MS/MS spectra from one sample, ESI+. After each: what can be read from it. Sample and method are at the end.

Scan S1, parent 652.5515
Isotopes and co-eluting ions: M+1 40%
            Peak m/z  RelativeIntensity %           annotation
             81.0698                   13              C6H9+
             83.0854                    7             C6H11+
             89.0595                   31
             95.0854                   16             C7H11+
            109.1012                    8             C8H13+
            121.1010                    7             C9H13+
            133.0858                   24
            169.1225                    9          C10H17O2+
            177.1115                    7
            279.2316                    7          C18H31O2+
            311.2579                   22          C19H35O3+
            337.2724                    6          C21H37O3+
            339.2886                   10          C21H39O3+
            353.2694                   10          C21H37O4+
            511.8787                    6
            589.4822                  100          C37H65O5+
            599.5034                   16          C39H67O4+
            617.5128                   20          C39H69O5+
Interpretation: Ion C39H74NO6+, likely [M+NH4]+ of C39H70O6; structure open. Confidence 0.92. RT 5.2 min. Collision energy 35.

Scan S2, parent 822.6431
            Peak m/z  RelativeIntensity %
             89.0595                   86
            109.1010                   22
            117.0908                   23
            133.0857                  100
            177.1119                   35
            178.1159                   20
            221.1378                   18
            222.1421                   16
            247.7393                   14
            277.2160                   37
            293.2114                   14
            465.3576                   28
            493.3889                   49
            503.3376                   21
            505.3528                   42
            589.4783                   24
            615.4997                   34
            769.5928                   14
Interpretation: By mass alone: 117.0908 C6H13O2+, 109.1010 C8H13+, 89.0595 C4H9O2+. Often a marker: 89.0595 (polyethylene glycol unit); isomers are possible. The spectrum may be mixed. RT 5.1 min. Collision energy 35.

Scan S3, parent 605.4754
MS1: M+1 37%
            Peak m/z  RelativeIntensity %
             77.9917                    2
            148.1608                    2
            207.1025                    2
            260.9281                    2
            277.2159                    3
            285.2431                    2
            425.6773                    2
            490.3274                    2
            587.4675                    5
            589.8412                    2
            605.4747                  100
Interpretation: Tentative composition C37H65O6+. A better scan would help confirm this. RT 5.1 min. Collision energy 35.

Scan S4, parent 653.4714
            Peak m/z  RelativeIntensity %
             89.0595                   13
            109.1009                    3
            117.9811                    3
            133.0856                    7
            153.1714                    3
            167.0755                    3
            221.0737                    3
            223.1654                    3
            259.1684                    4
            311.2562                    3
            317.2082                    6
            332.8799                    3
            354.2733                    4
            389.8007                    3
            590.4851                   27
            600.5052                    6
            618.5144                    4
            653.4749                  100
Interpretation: By mass alone: 109.1009 C8H13+, 89.0595 C4H9O2+. Often a marker: 89.0595 (polyethylene glycol unit); isomers are possible. The spectrum may be mixed. RT 5.2 min. Collision energy 35.

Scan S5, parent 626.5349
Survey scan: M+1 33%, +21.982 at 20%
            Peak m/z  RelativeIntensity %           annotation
             81.0696                   10              C6H9+
             87.0438                    9            C4H7O2+
             89.0595                   21
             95.0852                   11             C7H11+
             97.1009                    5             C7H13+
            109.1010                    7             C8H13+
            121.1008                    7             C9H13+
            133.0855                   10
            177.1117                    6
            309.2425                   11          C19H33O3+
            311.2578                   12          C19H35O3+
            313.2739                    6          C19H37O3+
            325.2385                    5
            337.2728                    7          C21H37O3+
            339.2892                   20          C21H39O3+
            563.4659                   39          C35H63O5+
            573.4872                  100          C37H65O4+
            591.4957                   25          C37H67O5+
Interpretation: Ion C37H72NO6+, likely [M+NH4]+ of C37H68O6; structure open. Confidence 0.97. RT 5.1 min. Collision energy 35.

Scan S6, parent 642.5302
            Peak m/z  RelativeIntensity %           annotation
             81.0697                   21              C6H9+
             83.0853                   10             C6H11+
             89.0595                   31
             93.0697                   12              C7H9+
             95.0854                   29             C7H11+
            109.1010                   13             C8H13+
            121.1009                   13             C9H13+
            133.0857                   23
            135.1167                   11            C10H15+
            177.1119                   11
            309.2424                   22          C19H33O3+
            311.2579                   27          C19H35O3+
            337.2734                   12          C21H37O3+
            339.2896                   47          C21H39O3+
            451.3421                   12
            493.3889                   25
            573.4876                  100
            591.4998                   11
Interpretation: Tentative composition C37H72NO7+. Confidence 0.56. The spectrum may be mixed. RT 5.2 min. Collision energy 35.

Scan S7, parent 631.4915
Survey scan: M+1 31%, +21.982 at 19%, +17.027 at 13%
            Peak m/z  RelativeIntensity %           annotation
             81.0697                    2              C6H9+
             89.0595                    5
             93.0696                    2              C7H9+
             95.0492                    1             C6H7O+
             95.0854                    1             C7H11+
            107.0856                    1             C8H11+
            117.0909                    1           C6H13O2+
            133.0858                    3
            151.1117                    2           C10H15O+
            161.1322                    2            C12H17+
            165.1273                    1           C11H17O+
            277.2160                   10          C18H29O2+
            301.0500                    1
            337.2738                    4          C21H37O3+
            351.2534                    2          C21H35O4+
            540.5637                    1
            613.4830                   15
            631.4902                  100 C37H68NaO6+ precursor
Interpretation: Composition C37H68NaO6+; not identified further. This ion alone may not settle the call. Confidence 0.96. RT 5.1 min. Collision energy 35.

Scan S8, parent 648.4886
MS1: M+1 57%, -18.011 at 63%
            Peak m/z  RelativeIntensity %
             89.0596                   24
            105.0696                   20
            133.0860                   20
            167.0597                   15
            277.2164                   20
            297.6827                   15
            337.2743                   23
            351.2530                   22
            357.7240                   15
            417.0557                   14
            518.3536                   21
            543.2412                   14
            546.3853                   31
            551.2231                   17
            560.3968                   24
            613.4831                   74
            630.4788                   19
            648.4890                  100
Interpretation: Losses from the precursor: H2O to 630.4788. By mass alone: 105.0696 C8H9+, 89.0596 C4H9O2+. Often a marker: 89.0596 (polyethylene glycol unit); isomers are possible. RT 5.2 min. Collision energy 35.

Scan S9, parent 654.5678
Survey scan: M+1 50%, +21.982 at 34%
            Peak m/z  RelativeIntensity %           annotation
             87.0441                   19            C4H7O2+
             89.0595                   47
            133.0857                   17
            139.9385                   11
            177.1123                   10
            246.2119                   10
            268.7504                   10
            309.2424                   13          C19H33O3+
            311.2580                   41          C19H35O3+
            313.2743                   14          C19H37O3+
            335.2601                   12          C24H33N+•
            339.2904                   21          C24H37N+•
            349.3411                   10
            473.2856                   12
            500.5388                   11
            573.4874                  100          C37H65O4+
            591.4944                   25
            646.6725                   10
Interpretation: Composition C39H76NO6+; not identified further. A better scan would help confirm this. Confidence 0.93. RT 5.2 min. Collision energy 35.

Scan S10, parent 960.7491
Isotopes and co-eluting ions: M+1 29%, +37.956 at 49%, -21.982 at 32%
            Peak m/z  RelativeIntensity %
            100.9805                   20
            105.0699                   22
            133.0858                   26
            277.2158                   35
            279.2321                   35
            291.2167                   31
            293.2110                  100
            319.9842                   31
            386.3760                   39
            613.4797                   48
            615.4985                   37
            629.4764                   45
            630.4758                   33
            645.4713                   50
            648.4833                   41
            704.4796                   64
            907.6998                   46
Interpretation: By mass alone: 105.0699 C8H9+. RT 5.1 min. Collision energy 35.

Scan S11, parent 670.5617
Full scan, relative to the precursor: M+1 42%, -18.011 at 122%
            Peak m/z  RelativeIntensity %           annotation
             81.0699                   31              C6H9+
             84.0359                   18
             87.0440                   36            C4H7O2+
             89.0596                  100
             93.0698                   21              C7H9+
             95.0853                   35             C7H11+
            109.1011                   19             C8H13+
            133.0859                   87
            139.8362                   20
            283.2637                   39          C18H35O2+
            322.1312                   21
            339.2905                   63          C24H37N+•
            353.2686                   22          C21H37O4+
            493.3886                   25
            507.4026                   27
            519.6099                   18
            617.5126                   39          C39H69O5+
            635.5256                   25          C39H71O6+
Interpretation: Tentative composition C39H76NO7+. Confidence 0.76. RT 5.1 min. Collision energy 35.

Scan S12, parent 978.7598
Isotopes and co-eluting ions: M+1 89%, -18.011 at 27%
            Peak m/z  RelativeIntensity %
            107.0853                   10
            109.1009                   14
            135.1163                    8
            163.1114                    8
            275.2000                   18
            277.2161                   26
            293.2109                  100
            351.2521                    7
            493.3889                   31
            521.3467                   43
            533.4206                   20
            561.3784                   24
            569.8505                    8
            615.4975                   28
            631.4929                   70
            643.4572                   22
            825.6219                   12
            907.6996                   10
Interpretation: By mass alone: 163.1114 C11H15O+, 135.1163 C10H15+, 109.1009 C8H13+, 107.0853 C8H11+. RT 5.2 min. Collision energy 35.

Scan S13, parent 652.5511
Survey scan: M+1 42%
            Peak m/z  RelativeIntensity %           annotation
             81.0696                   12              C6H9+
             87.0438                   12            C4H7O2+
             89.0595                   42
             93.0698                    8              C7H9+
             95.0855                   10             C7H11+
            109.1009                   12             C8H13+
            119.0857                    8             C9H11+
            133.0857                   22
            169.1225                    9          C10H17O2+
            177.1115                    7
            279.2308                   17          C18H31O2+
            311.2577                   24          C19H35O3+
            337.2735                   14          C21H37O3+
            353.2691                   21          C21H37O4+
            560.0254                    7
            589.4824                  100          C37H65O5+
            599.5045                   18          C39H67O4+
            617.5134                   34          C39H69O5+
Interpretation: Ion C39H74NO6+, likely [M+NH4]+ of C39H70O6; structure open. Confidence 0.92. RT 5.1 min. Collision energy 35.

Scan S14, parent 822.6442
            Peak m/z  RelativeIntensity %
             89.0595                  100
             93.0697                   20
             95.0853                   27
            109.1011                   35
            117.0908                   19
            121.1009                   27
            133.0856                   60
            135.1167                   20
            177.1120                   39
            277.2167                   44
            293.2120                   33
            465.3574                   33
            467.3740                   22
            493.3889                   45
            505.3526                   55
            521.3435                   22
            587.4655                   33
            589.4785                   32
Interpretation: By mass alone: 135.1167 C10H15+, 121.1009 C9H13+, 117.0908 C6H13O2+, 109.1011 C8H13+, 95.0853 C7H11+, 93.0697 C7H9+, 89.0595 C4H9O2+. Often a marker: 89.0595 (polyethylene glycol unit); isomers are possible. The spectrum may be mixed. RT 5.2 min. Collision energy 35.

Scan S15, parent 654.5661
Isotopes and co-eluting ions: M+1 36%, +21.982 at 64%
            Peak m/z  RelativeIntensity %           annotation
             81.0697                   13              C6H9+
             87.0439                   16            C4H7O2+
             89.0595                   46
             95.0854                   17             C7H11+
            133.0854                   22
            164.0382                   12
            177.1645                   16
            183.9352                   12
            311.2935                   13          C20H39O2+
            313.2762                   13          C22H35N+•
            339.2890                   24          C21H39O3+
            364.8049                   13
            572.7396                   11
            573.4877                  100          C37H65O4+
            579.6826                   13
            591.4930                   50
            630.1006                   11
            636.6229                   13
Interpretation: Tentative composition C39H76NO6+. A better scan would help confirm this. Confidence 0.74. RT 5.1 min. Collision energy 35.

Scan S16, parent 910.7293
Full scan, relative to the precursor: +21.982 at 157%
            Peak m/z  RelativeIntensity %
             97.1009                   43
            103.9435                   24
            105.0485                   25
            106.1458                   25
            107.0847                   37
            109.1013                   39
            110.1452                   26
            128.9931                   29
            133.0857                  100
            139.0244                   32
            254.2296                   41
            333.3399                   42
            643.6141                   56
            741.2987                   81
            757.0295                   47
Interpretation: Tentative composition C53H101NO8P+. A better scan would help confirm this. RT 5.1 min. Collision energy 35.

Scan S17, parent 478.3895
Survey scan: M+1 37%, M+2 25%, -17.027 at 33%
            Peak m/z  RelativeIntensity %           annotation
             71.0854                   41             C5H11+
             85.1011                   21             C6H13+
             87.0440                   12            C4H7O2+
             89.0595                   31
            133.0858                   20
            143.1727                    9
            149.0231                  100            C8H5O3+
            249.7718                   10
            311.2925                   11          C20H39O2+
Interpretation: Tentative composition C29H52NO4+. A better scan would help confirm this. Confidence 0.84. RT 5.1 min. Collision energy 35.

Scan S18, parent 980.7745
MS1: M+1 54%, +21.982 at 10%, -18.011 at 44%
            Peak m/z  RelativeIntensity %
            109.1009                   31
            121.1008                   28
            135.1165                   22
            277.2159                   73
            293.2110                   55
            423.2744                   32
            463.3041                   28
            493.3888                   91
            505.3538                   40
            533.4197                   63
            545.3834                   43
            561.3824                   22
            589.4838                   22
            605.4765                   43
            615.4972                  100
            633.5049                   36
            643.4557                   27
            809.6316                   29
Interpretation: By mass alone: 135.1165 C10H15+, 121.1008 C9H13+, 109.1009 C8H13+. RT 5.2 min. Collision energy 35.

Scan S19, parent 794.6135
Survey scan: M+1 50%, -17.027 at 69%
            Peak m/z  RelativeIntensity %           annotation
             95.0853                   29             C7H11+
            109.1009                   43             C8H13+
            227.1275                   37          C12H19O4+
            261.2204                   36           C18H29O+
            277.2158                   69          C18H29O2+
            293.2107                  100          C18H29O3+
            465.3576                   45          C28H49O5+
            467.3738                   46          C28H51O5+
            481.3544                   34
            503.3376                   22
            505.3528                   59          C30H49O6+
            521.3470                   87          C30H49O7+
            561.4499                   25          C35H61O5+
            571.4703                   42          C37H63O4+
            589.4781                   42
            605.4757                   38          C37H65O6+
            741.5659                   38          C46H77O7+
            759.5750                   46          C46H79O8+
Interpretation: Tentative composition C46H84NO9+. This ion alone may not settle the call. Confidence 0.68. RT 5.1 min. Collision energy 35.

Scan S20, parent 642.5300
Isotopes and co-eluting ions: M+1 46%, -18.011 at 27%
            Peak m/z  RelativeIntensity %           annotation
             81.0697                   20              C6H9+
             83.0854                   13             C6H11+
             89.0595                   28
             93.0696                   11              C7H9+
             95.0854                   30             C7H11+
             97.1011                   11             C7H13+
            109.1011                   24             C8H13+
            121.1011                   12             C9H13+
            133.0858                   18
            309.2418                   18          C19H33O3+
            311.2579                   41          C19H35O3+
            337.2738                   19          C21H37O3+
            339.2896                   38          C21H39O3+
            465.3585                   16
            493.3898                   13
            507.4044                   29
            573.4872                  100
            591.4978                   14
Interpretation: Tentative composition C37H72NO7+. Confidence 0.56. RT 5.1 min. Collision energy 35.

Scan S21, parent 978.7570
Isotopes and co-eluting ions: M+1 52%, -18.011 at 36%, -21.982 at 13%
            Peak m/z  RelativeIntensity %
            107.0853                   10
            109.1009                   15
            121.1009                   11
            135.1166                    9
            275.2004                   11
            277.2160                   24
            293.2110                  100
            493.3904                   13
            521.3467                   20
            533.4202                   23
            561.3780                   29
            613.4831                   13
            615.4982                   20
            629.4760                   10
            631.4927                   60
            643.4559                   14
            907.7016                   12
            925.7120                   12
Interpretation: By mass alone: 135.1166 C10H15+, 121.1009 C9H13+, 109.1009 C8H13+, 107.0853 C8H11+. RT 5.1 min. Collision energy 35.

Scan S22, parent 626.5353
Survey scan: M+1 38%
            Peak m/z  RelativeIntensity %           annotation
             81.0697                   16              C6H9+
             83.0854                   13             C6H11+
             89.0595                   33
             95.0854                   22             C7H11+
            109.1010                   24             C8H13+
            133.0858                   19
            135.1165                   11            C10H15+
            285.2417                   11          C17H33O3+
            309.2423                   13          C19H33O3+
            311.2577                   70          C19H35O3+
            313.2742                   13          C19H37O3+
            337.2732                   32          C21H37O3+
            339.2897                   18          C21H39O3+
            353.2673                   10          C21H37O4+
            517.4623                   11          C34H61O3+
            563.4663                   91          C35H63O5+
            573.4874                  100          C37H65O4+
            591.4961                   44          C37H67O5+
Interpretation: Ion C37H72NO6+, likely [M+NH4]+ of C37H68O6; structure open. Confidence 0.96. RT 5.2 min. Collision energy 35.

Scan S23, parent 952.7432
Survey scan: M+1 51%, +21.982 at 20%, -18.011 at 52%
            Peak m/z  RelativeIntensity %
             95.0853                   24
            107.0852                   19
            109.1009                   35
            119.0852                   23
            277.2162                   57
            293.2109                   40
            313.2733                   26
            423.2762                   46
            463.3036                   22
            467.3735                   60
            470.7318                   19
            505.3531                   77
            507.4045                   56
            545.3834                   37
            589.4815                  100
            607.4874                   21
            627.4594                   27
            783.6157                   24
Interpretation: By mass alone: 119.0852 C9H11+, 109.1009 C8H13+, 107.0852 C8H11+, 95.0853 C7H11+. RT 5.1 min. Collision energy 35.

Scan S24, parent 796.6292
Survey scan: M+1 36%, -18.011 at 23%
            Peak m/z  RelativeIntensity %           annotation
             97.1009                   22             C7H13+
            107.0852                   14             C8H11+
            109.1011                   13             C8H13+
            125.0959                   23            C8H13O+
            133.0858                   13
            171.1012                   14           C9H15O3+
            189.1120                   26           C9H17O4+
            227.1274                   73          C12H19O4+
            227.2003                   29          C14H27O2+
            467.3729                   50          C28H51O5+
            481.3524                  100          C28H49O6+
            489.3566                   18
            505.3524                   37
            507.3679                   61          C30H51O6+
            573.4872                   74          C37H65O4+
            589.4800                   22          C37H65O5+
            743.5815                   86          C46H79O7+
            761.5907                   34          C46H81O8+
Interpretation: Tentative composition C46H86NO9+. RT 5.2 min. Collision energy 35.

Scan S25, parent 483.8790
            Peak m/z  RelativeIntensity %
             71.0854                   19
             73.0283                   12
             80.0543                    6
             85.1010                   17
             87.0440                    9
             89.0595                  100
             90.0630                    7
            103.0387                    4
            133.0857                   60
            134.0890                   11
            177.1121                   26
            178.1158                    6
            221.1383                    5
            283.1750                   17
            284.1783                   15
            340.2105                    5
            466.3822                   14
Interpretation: By mass alone: 89.0595 C4H9O2+, 87.0440 C4H7O2+, 85.1010 C6H13+, 73.0283 C3H5O2+, 71.0854 C5H11+. Often a marker: 89.0595 (polyethylene glycol unit); isomers are possible. The spectrum may be mixed. RT 5.2 min. Collision energy 35.

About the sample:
Source: Homo sapiens
MS platform: Obitrap ID-X Tribrid
Sample metadata: material: tibial bone; method: reversed-phase C18, positive ESI, lipidomics; decomposition stage: Fresh; clinical group: deceased body donor; time: 2-10 days (fresh, pre-placement)
Project: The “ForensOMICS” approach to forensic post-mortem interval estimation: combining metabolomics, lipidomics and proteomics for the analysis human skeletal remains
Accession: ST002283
